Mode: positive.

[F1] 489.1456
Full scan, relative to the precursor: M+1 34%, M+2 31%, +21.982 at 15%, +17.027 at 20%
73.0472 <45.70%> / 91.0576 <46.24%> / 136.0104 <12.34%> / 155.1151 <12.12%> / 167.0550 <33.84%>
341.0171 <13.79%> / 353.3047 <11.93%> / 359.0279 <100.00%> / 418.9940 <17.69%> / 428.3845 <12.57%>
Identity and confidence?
Reads as siloxane background ion. Retention 313 s. CE 30.

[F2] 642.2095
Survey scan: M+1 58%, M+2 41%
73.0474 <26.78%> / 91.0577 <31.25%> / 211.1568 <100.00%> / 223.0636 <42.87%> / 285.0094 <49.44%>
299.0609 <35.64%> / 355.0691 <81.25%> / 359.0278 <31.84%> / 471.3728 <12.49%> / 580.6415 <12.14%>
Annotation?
Reads as siloxane background ion. A better scan would help confirm this. Retention 313 s. CE 30.

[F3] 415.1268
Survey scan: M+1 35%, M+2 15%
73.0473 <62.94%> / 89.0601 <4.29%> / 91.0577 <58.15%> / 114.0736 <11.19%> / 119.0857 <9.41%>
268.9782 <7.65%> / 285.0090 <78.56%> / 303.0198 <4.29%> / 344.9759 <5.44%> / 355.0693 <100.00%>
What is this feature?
Reads as siloxane background ion. Retention 313 s. CE 30.

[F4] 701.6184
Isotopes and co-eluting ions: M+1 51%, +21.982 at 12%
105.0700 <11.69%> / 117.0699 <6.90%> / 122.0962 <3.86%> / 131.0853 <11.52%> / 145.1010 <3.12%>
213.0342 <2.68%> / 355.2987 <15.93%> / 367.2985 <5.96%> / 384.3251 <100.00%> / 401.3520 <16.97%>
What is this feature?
Peaks explained: 401.3520 C26H45N2O+, 105.0700 C8H9+. Tentative composition C44H81N2O4+. Retention 314 s. CE 30.

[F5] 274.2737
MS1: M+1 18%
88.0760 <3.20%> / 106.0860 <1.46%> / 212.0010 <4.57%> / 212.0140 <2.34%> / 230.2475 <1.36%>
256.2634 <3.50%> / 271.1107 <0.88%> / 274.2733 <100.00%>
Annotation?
Precursor loses H2O to 256.2634. Main product ions: 256.2634 C16H34NO+, 230.2475 C14H32NO+. Composition C16H36NO2+; not identified further. Retention 314 s. CE 30.

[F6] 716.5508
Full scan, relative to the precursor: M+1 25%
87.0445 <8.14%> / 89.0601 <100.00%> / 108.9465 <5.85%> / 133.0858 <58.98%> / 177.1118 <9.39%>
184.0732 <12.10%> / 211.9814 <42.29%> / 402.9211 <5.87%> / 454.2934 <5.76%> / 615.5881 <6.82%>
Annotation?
Assigned ions: 177.1118 C8H17O4+, 133.0858 C6H13O3+, 89.0601 C4H9O2+, 87.0445 C4H7O2+. [M+NH4]+ of C36H74O12; a weak lead is CCCCCCCCCCCCCCOCCOCCOCCOCCOCCOCCOCCOCCOCCOCCOCCO or something close to it. Likely class: Organooxygen compounds. Retention 314 s. CE 30.
Chance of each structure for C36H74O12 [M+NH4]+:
- 36% CCCCCCCCCCCCCCOCCOCCOCCOCCOCCOCCOCCOCCOCCOCCOCCO
- 64% none of these

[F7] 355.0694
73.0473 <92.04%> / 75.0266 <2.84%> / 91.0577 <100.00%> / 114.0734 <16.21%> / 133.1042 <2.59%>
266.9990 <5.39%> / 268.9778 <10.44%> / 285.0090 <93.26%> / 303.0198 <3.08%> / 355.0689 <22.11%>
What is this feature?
Reads as siloxane background ion. Retention 314 s. CE 30.

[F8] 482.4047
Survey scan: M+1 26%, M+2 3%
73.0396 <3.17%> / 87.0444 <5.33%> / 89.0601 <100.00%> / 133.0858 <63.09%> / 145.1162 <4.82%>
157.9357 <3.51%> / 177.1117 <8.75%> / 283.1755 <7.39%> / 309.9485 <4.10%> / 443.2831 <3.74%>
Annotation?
C25H56NO7+; most likely C25H52O7 as [M+NH4]+. No structure assigned. Retention 315 s. CE 30.
Chance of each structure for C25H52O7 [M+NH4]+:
- 27% CCCCCCCCCCCCCOCCOCCOCCOCCOCCOCCO
- 8% CCCCCCCCCCCC(C)OCCOCCOCCOCCOCCOCCO (in silico)
- 65% none of these

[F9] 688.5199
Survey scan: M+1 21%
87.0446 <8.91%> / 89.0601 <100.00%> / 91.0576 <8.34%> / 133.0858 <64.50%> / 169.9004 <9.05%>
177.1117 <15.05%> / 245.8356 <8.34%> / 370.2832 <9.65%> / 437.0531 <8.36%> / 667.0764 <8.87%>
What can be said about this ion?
C34H74NO12+; most likely C34H70O12 as [M+NH4]+. No structure assigned. Likely class: Organooxygen compounds. Retention 315 s. CE 30.
Chance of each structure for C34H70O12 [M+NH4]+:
- 18% CCCCCCCCCCCCOCCOCCOCCOCCOCCOCCOCCOCCOCCOCCOCCO
- 4% CCCCCCCCCCC(C)OCCOCCOCCOCCOCCOCCOCCOCCOCCOCCOCCO (in silico)
- 78% none of these

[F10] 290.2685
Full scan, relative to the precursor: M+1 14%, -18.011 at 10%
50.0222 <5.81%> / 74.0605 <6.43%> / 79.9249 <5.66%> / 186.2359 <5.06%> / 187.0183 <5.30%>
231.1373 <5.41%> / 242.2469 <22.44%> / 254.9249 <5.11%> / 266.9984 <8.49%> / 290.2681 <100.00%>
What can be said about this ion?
Tentative composition C16H36NO3+. Retention 315 s. CE 30.

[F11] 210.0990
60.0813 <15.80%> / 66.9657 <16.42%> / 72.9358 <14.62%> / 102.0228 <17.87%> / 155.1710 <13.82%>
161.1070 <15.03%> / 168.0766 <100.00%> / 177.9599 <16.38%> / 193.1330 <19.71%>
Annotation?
Fragments with one fitting formula: 168.0766 C7H10N3O2+, 161.1070 C10H13N2+, 60.0813 C3H10N+. The spectrum may be mixed. Retention 315 s. CE 30.

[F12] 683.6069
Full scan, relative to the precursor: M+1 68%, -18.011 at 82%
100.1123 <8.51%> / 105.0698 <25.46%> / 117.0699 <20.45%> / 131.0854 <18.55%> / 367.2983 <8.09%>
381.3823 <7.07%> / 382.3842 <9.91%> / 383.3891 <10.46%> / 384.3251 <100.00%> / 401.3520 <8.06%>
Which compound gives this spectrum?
Fragments with one fitting formula: 131.0854 C10H11+, 117.0699 C9H9+, 105.0698 C8H9+, 100.1123 C6H14N+. Retention 315 s. CE 30.

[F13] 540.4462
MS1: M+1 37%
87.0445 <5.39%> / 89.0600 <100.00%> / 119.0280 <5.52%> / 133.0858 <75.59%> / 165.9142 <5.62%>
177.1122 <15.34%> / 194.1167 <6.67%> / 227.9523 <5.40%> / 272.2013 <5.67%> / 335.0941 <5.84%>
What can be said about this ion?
[M+NH4]+ of C28H58O8; a weak lead is CCCCCCCCCCCCCCOCCOCCOCCOCCOCCOCCOCCO or something close to it. Likely class: Organooxygen compounds. Retention 316 s. CE 30.
Chance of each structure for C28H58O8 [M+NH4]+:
- 34% CCCCCCCCCCCCCCOCCOCCOCCOCCOCCOCCOCCO
- 66% none of these

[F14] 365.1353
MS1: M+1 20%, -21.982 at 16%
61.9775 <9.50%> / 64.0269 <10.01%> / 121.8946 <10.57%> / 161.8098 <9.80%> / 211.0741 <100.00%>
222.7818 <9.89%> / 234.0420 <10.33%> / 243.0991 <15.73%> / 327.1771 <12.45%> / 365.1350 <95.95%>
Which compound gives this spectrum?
Unknown. Retention 316 s. CE 30.

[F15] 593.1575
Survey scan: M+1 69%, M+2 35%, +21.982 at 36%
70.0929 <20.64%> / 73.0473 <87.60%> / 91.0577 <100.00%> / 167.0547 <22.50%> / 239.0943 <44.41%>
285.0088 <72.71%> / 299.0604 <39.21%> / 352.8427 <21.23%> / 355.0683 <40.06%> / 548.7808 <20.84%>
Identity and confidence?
Reads as siloxane background ion. Retention 316 s. CE 30.

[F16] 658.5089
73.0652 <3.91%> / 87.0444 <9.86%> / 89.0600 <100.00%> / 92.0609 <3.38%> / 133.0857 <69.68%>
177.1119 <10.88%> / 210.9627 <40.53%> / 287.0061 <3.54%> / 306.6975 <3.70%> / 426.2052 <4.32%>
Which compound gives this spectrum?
C33H72NO11+; most likely C33H68O11 as [M+NH4]+. No structure assigned. Likely class: Organooxygen compounds. The spectrum may be mixed. Retention 316 s. CE 30.
Chance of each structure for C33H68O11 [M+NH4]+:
- 15% C13-Alcohol-10-ethoxylate, CCCCCCCCCCCCCOCCOCCOCCOCCOCCOCCOCCOCCOCCOCCO
- 15% CCCCCCCCCCCC(C)OCCOCCOCCOCCOCCOCCOCCOCCOCCOCCO
- 5% CC(C)CCCCCCCCCCOCCOCCOCCOCCOCCOCCOCCOCCOCCOCCO
- 65% none of these

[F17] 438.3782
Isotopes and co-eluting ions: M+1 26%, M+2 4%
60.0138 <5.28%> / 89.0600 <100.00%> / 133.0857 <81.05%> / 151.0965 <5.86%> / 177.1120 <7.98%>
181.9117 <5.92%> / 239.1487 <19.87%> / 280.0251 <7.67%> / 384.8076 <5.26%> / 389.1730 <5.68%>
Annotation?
C23H52NO6+; most likely C23H48O6 as [M+NH4]+. No structure assigned. Retention 316 s. CE 30.
Chance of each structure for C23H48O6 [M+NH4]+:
- 13% 2-[2-[2-[2-(2-tridecoxyethoxy)ethoxy]ethoxy]ethoxy]ethanol, CCCCCCCCCCCCCOCCOCCOCCOCCOCCO
- 8% CCCCCCCCCCCC(C)OCCOCCOCCOCCOCCO (in silico)
- 3% CCCCCCCC(CCCCC)OCCOCCOCCOCCOCCO
- 76% none of these

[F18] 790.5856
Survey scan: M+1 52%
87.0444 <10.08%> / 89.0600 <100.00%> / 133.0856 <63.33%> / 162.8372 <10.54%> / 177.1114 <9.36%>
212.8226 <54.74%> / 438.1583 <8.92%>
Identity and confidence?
Tentative composition C39H84NO14+. Retention 316 s. CE 30.
Chance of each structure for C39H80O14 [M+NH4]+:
- 31% CCCCCCCCCCCCCOCCOCCOCCOCCOCCOCCOCCOCCOCCOCCOCCOCCOCCO
- 69% none of these

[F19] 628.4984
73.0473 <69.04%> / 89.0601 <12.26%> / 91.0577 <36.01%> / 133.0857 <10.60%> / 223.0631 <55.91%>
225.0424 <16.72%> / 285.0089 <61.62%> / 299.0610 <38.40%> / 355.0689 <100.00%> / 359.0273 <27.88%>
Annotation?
Reads as siloxane background ion. The spectrum may be mixed. Retention 317 s. CE 30.

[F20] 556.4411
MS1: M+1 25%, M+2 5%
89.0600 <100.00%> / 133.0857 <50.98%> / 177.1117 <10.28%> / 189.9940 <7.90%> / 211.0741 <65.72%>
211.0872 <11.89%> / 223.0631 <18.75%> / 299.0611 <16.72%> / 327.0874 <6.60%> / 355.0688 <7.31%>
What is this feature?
[M+NH4]+ of C28H58O9; a weak lead is Octaethylene glycol monododecyl ether, CCCCCCCCCCCCOCCOCCOCCOCCOCCOCCOCCOCCO or something close to it. Likely class: Organooxygen compounds. Retention 317 s. CE 30.
Chance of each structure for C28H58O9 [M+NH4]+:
- 39% Octaethylene glycol monododecyl ether, CCCCCCCCCCCCOCCOCCOCCOCCOCCOCCOCCOCCO
- 12% CCCCCCOCCOCCOCCOCCOCCOCCOCCOCCOCCCCCC
- 9% CCCCCCCOCCOCCOCCOCCOCCOCCOCCOCCOCCCCC
- 40% none of these

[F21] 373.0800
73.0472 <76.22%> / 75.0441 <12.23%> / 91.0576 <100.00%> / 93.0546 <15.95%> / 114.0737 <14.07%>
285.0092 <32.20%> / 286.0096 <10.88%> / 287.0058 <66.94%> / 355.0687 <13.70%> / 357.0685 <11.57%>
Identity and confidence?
Reads as siloxane background ion. The spectrum may be mixed. Retention 317 s. CE 30.

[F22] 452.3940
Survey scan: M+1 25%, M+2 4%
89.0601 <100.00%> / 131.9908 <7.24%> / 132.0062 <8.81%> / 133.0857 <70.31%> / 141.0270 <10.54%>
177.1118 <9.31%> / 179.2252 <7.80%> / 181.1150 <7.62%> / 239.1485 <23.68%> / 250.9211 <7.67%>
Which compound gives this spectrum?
[M+NH4]+ of C24H50O6; a weak lead is CCCCCCCCCCCCCCOCCOCCOCCOCCOCCO or something close to it. Likely class: Organooxygen compounds. Retention 317 s. CE 30.
Chance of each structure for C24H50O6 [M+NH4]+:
- 42% CCCCCCCCCCCCCCOCCOCCOCCOCCOCCO
- 58% none of these

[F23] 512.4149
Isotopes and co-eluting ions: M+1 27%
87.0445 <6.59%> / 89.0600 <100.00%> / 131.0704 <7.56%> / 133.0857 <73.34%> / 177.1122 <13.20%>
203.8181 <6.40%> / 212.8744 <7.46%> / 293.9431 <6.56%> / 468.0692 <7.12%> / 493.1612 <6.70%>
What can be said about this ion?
[M+NH4]+ of C26H54O8; a weak lead is Dodecylheptaglycol, CCCCCCCCCCCCOCCOCCOCCOCCOCCOCCOCCO or something close to it. Likely class: Organooxygen compounds. Retention 317 s. CE 30.
Chance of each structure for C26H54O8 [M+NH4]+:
- 34% Dodecylheptaglycol, CCCCCCCCCCCCOCCOCCOCCOCCOCCOCCOCCO
- 66% none of these

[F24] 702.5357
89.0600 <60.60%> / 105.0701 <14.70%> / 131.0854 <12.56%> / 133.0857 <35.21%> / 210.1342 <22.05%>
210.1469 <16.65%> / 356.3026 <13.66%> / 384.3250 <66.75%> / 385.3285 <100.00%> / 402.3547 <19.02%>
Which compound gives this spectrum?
Tentative composition C35H76NO12+. This spectrum alone may not be enough to confirm it. The spectrum may be mixed. Retention 317 s. CE 30.

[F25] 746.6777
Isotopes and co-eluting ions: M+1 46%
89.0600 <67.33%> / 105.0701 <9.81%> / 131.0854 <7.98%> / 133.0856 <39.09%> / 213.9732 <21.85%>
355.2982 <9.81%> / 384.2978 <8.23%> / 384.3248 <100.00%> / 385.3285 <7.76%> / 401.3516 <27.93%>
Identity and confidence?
Fragments with one fitting formula: 133.0856 C6H13O3+, 131.0854 C10H11+, 105.0701 C8H9+, 89.0600 C4H9O2+. Commonly read as 133.0856 (polyethylene glycol unit), 89.0600 (polyethylene glycol unit), though other structures fit. Retention 318 s. CE 30.

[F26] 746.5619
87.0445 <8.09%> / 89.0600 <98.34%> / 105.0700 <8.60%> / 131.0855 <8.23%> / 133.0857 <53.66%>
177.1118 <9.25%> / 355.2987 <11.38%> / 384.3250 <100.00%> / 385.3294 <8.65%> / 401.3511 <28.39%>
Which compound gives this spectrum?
Tentative composition C37H80NO13+. This spectrum alone may not be enough to confirm it. The spectrum may be mixed. Retention 318 s. CE 30.

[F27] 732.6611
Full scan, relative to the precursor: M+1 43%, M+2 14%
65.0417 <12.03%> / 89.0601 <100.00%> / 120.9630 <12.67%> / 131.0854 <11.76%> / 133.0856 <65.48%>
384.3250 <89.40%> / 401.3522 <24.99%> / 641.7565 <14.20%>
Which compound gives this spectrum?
Fragments with one fitting formula: 133.0856 C6H13O3+, 131.0854 C10H11+, 89.0601 C4H9O2+. Commonly read as 133.0856 (polyethylene glycol unit), 89.0601 (polyethylene glycol unit), though other structures fit. Retention 318 s. CE 30.

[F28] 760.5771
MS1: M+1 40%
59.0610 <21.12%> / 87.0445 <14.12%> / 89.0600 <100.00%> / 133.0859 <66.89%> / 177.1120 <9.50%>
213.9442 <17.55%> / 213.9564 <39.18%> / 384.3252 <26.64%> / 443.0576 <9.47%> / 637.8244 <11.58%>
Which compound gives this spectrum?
C38H82NO13+; most likely C38H78O13 as [M+NH4]+. No structure assigned. Retention 319 s. CE 30.
Chance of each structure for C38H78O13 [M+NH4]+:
- 30% CCCCCCCCCCCCCCOCCOCCOCCOCCOCCOCCOCCOCCOCCOCCOCCOCCO
- 70% none of these

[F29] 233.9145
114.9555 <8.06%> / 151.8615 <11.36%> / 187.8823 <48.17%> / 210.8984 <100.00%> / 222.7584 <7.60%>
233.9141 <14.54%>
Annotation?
Reads as inorganic or metal-containing ion. Retention 319 s. CE 30.

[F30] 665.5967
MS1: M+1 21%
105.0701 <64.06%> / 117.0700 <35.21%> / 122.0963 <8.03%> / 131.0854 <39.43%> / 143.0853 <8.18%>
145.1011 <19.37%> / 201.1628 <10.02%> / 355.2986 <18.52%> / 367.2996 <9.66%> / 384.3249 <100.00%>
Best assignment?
Fragment formulas: 367.2996 C26H39O+, 145.1011 C11H13+, 143.0853 C11H11+, 131.0854 C10H11+, 117.0700 C9H9+, 105.0701 C8H9+. Tentative composition C44H77N2O2+. Retention 319 s. CE 30.
Chance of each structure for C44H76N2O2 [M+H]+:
- 11% CCCCCCCCC=CCCCCCCCC(=O)NCc1cccc(CNC(=O)CCCCCCCC=CCCCCCCCC)c1
- 5% CCCCCCCCC=CCCCCCCCC(=O)NCc1ccc(CNC(=O)CCCCCCCC=CCCCCCCCC)cc1
- 84% none of these

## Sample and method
Instrument: Thermo Q Exactive HF-X Orbitrap
Study design: Lipidomics of plasma lipoprotein fractions separated by size exclusion chromatography from transgenic mice carrying human PNPLA3 I148M or wild-type PNPLA3. The aim is to compare triglyceride abundance across VLDL fractions to assess VLDL secretion differences.
Run type: pooled QC
Method: reversed phase C30, polarity switching
Sample: sample source: Plasma VLDL Fraction; material: Blood (plasma); sec fraction: QC Pool
Project: Lipidomics characterization from plasma VLDL fractions isolated from human PNPLA3 wild type and human PNPLA3(I148M) knock in mice.
